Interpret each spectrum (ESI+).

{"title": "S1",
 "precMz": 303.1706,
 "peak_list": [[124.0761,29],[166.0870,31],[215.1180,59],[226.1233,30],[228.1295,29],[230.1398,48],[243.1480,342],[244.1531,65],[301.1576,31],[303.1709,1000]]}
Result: The ion is C17H23N2O3+. It comes off at 4.4 min.

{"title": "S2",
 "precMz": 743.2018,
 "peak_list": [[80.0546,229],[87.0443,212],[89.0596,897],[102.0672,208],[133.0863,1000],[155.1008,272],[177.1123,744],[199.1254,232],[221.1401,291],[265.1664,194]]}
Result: Small ions: 89.0596 C4H9O2+, 87.0443 C4H7O2+. It comes off at 4.4 min.

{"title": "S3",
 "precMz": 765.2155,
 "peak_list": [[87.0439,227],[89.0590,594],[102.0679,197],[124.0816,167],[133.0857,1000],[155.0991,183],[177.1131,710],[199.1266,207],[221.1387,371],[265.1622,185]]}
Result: Small ions: 87.0439 C4H7O2+. It comes off at 4.4 min.

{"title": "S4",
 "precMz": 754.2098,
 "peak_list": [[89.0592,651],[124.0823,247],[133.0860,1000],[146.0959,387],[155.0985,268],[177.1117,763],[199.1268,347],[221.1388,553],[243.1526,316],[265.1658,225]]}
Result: Small ions: 89.0592 C4H9O2+. It comes off at 4.5 min.

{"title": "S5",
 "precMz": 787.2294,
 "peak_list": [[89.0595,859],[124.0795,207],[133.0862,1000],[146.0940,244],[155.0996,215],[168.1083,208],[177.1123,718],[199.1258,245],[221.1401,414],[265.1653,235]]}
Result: Small ions: 89.0595 C4H9O2+. It comes off at 4.5 min.

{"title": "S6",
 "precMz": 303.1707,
 "peak_list": [[166.0872,51,"C9H12NO2+"],[198.1326,36],[199.0824,34],[213.1046,34],[215.1217,79],[229.1373,53],[230.1411,55,"C14H18N2O+•"],[243.1498,404,"C15H19N2O+ loss of C2H4O2"],[244.1562,94],[303.1713,1000,"C17H23N2O3+ (precursor)"]]}
Result: C17H23N2O3+; most likely C17H22N2O3 as [M+H]+. No structure assigned. A better scan would help confirm this. Estimated probability 0.77. It comes off at 4.5 min.

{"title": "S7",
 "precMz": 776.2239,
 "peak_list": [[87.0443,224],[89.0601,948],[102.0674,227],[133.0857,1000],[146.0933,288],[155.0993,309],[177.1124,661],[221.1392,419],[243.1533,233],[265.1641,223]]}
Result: Small ions: 89.0601 C4H9O2+, 87.0443 C4H7O2+. It comes off at 4.5 min.

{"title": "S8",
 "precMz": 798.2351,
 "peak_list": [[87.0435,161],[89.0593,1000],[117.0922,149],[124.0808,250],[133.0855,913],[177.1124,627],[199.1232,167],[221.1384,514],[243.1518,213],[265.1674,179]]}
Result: Small ions: 89.0593 C4H9O2+, 87.0435 C4H7O2+. It comes off at 4.5 min.

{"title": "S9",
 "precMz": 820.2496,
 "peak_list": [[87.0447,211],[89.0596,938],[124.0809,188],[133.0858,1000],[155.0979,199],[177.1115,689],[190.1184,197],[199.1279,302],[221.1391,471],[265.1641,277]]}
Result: Small ions: 89.0596 C4H9O2+, 87.0447 C4H7O2+. It comes off at 4.5 min.

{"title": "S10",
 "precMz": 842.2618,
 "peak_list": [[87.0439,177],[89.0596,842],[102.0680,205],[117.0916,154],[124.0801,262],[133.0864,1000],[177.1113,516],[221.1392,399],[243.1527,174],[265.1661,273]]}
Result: Small ions: 117.0916 C6H13O2+, 89.0596 C4H9O2+, 87.0439 C4H7O2+. It comes off at 4.5 min.

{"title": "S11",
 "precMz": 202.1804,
 "peak_list": [[105.0720,17],[142.9671,20],[156.1723,45],[165.0609,20],[166.0791,45],[174.1859,340,"C10H24NO+ loss of CO"],[175.1902,68],[184.1702,114,"C11H22NO+ loss of H2O"],[185.1747,28],[202.1805,1000,"C11H24NO2+ (precursor)"]]}
Result: C11H24NO2+; most likely C11H23NO2 as [M+H]+. No structure assigned. A better scan would help confirm this. Estimated probability 0.82. It comes off at 4.5 min.

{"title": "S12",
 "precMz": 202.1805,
 "peak_list": [[109.1073,46],[156.1743,54,"C10H22N+ loss of CH2O2"],[165.0642,58],[166.0786,86],[174.1852,357,"C10H24NO+ loss of CO"],[175.1895,24],[176.1981,35],[177.0231,37],[184.1686,95],[202.1816,1000,"C11H24NO2+ (precursor)"]]}
Result: C11H24NO2+; most likely C11H23NO2 as [M+H]+. No structure assigned. A better scan would help confirm this. Estimated probability 0.88. It comes off at 4.5 min.

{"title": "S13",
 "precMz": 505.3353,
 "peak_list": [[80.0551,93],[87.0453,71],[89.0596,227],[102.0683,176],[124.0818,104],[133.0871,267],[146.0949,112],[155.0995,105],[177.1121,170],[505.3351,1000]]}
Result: Small ions: 89.0596 C4H9O2+. It comes off at 4.6 min.

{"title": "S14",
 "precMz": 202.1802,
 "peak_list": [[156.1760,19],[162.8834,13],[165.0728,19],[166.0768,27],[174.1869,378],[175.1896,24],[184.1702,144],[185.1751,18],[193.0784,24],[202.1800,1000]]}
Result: The ion is C11H24NO2+. A better scan would help confirm this. It comes off at 4.6 min.

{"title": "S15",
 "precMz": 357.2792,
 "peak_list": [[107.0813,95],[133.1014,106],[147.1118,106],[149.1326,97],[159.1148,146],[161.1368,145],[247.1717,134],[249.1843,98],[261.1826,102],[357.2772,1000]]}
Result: The ion is C24H37O2+. It comes off at 4.6 min.

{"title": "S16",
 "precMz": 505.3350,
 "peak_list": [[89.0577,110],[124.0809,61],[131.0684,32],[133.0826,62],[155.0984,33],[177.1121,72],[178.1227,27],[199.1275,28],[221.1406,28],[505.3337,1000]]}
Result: Not annotated. It comes off at 4.6 min.

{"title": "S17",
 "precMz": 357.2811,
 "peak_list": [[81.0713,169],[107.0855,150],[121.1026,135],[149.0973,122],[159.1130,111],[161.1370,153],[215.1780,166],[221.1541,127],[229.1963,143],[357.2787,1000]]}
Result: Small ions: 107.0855 C8H11+. It comes off at 4.6 min.

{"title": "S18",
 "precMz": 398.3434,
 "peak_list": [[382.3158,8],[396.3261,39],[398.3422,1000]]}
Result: The ion is C27H44NO+. It comes off at 4.6 min.

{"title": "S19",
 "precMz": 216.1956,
 "peak_list": [[104.0678,79],[156.1698,153],[174.1522,89],[174.1857,972,"C10H24NO+ loss of C2H2O"],[175.1874,66],[188.1498,111],[189.1709,121],[199.1553,72],[204.9778,74],[216.1967,1000,"C12H26NO2+ (precursor)"]]}
Result: Ion formula probably C12H26NO2+. Estimated probability 0.55. It comes off at 4.6 min.

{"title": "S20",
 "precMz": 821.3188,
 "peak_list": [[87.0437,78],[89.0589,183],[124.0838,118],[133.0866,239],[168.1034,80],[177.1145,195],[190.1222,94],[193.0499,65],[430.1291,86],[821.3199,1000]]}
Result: Small ions: 87.0437 C4H7O2+. It comes off at 4.6 min.

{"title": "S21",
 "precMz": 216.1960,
 "peak_list": [[87.0426,48],[153.0643,30],[156.1735,114],[170.1555,64],[174.1858,956,"C10H24NO+ loss of C2H2O"],[175.1904,31],[188.1646,178,"C10H22NO2+ loss of C2H4"],[198.1495,39],[198.1886,49],[216.1956,1000,"C12H26NO2+ (precursor)"]]}
Result: C12H26NO2+; most likely C12H25NO2 as [M+H]+. No structure assigned. A better scan would help confirm this. Estimated probability 0.92. It comes off at 4.6 min.
Chance of each structure for C12H25NO2 [M+H]+: CC(=O)NCCCCCCCCCCO (in silico) (0.13) | CCCCCCCCN(CCO)C(C)=O (in silico) (0.04) | not listed (0.83)

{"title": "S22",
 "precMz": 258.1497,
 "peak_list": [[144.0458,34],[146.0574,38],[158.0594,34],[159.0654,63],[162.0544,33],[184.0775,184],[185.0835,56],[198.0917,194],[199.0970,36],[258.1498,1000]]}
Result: The ion is C16H20NO2+. A better scan would help confirm this. It comes off at 4.7 min.

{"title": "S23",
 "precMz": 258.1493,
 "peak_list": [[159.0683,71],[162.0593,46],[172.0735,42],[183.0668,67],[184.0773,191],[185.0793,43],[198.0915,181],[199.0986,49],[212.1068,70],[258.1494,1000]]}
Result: Mass differences fit C2H6O to 212.1068. It comes off at 4.7 min.

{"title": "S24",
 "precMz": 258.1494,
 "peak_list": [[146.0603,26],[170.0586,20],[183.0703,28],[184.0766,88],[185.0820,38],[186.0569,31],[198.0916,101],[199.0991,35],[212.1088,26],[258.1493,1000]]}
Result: Not annotated. It comes off at 4.7 min.

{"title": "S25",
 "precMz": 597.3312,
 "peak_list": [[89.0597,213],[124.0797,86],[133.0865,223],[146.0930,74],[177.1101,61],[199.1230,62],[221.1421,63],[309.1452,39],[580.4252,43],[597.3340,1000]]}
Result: Small ions: 89.0597 C4H9O2+. It comes off at 4.7 min.

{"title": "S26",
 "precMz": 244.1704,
 "peak_list": [[130.0665,8],[159.0686,129,"C10H9NO+•"],[160.0731,11],[172.0746,59],[173.0803,14],[185.0825,6],[242.1561,13],[244.1704,1000,"C16H22NO+ (precursor)"]]}
Result: C16H22NO+; most likely C16H21NO as [M+H]+. No structure assigned. A better scan would help confirm this. Estimated probability 0.77. It comes off at 4.7 min.

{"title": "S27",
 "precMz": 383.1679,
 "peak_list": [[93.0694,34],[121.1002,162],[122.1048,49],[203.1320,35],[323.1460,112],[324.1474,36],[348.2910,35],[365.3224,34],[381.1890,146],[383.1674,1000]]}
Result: Ion formula probably C17H28NaO8+. It comes off at 4.7 min.

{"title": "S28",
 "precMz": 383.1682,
 "peak_list": [[79.0541,38,"C6H7+"],[121.1016,137,"C9H13+"],[122.1018,26],[321.1694,33],[323.1457,195,"C15H24NaO6+ loss of C2H4O2"],[365.3106,42],[381.1847,101],[381.2452,25],[381.3012,31],[383.1679,1000,"C17H28NaO8+ (precursor)"]]}
Result: Ion formula probably C17H28NaO8+. Estimated probability 0.68. It comes off at 4.8 min.

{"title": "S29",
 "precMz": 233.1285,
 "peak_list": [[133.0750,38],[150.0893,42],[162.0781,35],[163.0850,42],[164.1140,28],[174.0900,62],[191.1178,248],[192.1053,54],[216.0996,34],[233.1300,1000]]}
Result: The ion is C13H17N2O2+. It comes off at 4.8 min.

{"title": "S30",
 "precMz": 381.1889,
 "peak_list": [[81.0697,53,"C6H9+"],[109.1014,58,"C8H13+"],[121.1011,141,"C9H13+"],[161.1333,72,"C12H17+"],[261.1478,73,"C16H21O3+"],[321.1677,328,"C16H26NaO5+ loss of C2H4O2"],[361.2923,215],[362.2933,72],[379.2967,182],[381.1902,1000,"C18H30NaO7+ (precursor)"]]}
Result: Ion formula probably C18H30NaO7+. Estimated probability 0.83. It comes off at 4.8 min.

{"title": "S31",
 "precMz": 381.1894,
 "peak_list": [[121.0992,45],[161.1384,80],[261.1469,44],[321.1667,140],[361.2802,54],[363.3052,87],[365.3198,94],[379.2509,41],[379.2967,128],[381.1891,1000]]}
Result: Ion formula probably C18H30NaO7+. A better scan would help confirm this. It comes off at 4.8 min.

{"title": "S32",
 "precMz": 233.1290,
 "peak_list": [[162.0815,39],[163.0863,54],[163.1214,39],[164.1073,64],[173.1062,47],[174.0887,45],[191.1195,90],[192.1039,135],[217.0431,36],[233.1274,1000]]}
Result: Ion formula probably C13H17N2O2+. It comes off at 4.8 min.

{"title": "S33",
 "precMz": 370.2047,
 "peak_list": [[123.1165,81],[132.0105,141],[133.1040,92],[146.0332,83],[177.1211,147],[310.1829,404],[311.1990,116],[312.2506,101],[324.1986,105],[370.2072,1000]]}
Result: Mass differences fit CH2O2 to 324.1986, C2H4O2 to 310.1829. Small ions: 123.1165 C9H15+. It comes off at 4.8 min.

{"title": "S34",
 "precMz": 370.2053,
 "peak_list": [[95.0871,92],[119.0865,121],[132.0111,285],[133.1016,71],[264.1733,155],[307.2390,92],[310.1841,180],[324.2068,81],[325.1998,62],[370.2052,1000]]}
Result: Ion formula probably C19H32NO4S+. A better scan would help confirm this. It comes off at 4.9 min.

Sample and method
Source: Homo sapiens
Mass spectrometer: maXis impact HD
Study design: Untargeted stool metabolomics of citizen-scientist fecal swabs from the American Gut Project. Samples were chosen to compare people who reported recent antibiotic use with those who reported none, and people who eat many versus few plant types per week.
Material: stool (fecal swab)
Extract: 90% ethanol-water
Method: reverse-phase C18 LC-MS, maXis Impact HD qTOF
Study: American Gut Phase 1 - Metabolomics
